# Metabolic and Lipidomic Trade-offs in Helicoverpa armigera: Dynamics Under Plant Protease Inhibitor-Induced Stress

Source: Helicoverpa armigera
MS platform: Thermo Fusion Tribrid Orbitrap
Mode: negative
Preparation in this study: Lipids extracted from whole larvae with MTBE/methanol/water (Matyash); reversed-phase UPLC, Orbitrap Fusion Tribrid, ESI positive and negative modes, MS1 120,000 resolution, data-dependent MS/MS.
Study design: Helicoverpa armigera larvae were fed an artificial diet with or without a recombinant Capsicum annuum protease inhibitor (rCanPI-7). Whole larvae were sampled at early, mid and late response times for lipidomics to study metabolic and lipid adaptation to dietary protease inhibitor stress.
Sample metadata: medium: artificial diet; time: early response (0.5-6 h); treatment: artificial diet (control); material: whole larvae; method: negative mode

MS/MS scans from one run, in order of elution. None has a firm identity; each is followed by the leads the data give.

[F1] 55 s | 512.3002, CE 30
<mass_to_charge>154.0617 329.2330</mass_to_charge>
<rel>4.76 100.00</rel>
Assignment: Ion formula probably C23H47NO9P-.
Assigned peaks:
329.2330 C18H33O5- loss of C5H14NO4P

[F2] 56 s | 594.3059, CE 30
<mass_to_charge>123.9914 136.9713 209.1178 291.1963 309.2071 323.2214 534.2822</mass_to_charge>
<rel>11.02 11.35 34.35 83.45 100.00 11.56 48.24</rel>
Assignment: Ion formula probably C27H49NO11P-. Another ion of the same compound would help confirm this.
Assigned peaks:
534.2822 C25H45NO9P- loss of C2H4O2
323.2214 C19H31O4-
309.2071 C18H29O4-
291.1963 C18H27O3-
209.1178 C12H17O3-

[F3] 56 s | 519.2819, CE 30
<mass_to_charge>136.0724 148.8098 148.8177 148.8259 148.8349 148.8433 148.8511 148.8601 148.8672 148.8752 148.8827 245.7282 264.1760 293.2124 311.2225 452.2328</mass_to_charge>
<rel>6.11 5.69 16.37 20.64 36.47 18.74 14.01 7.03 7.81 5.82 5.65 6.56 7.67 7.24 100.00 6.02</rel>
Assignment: Ion formula probably C25H43O11-. Much of the strong signal is not assigned to this ion.
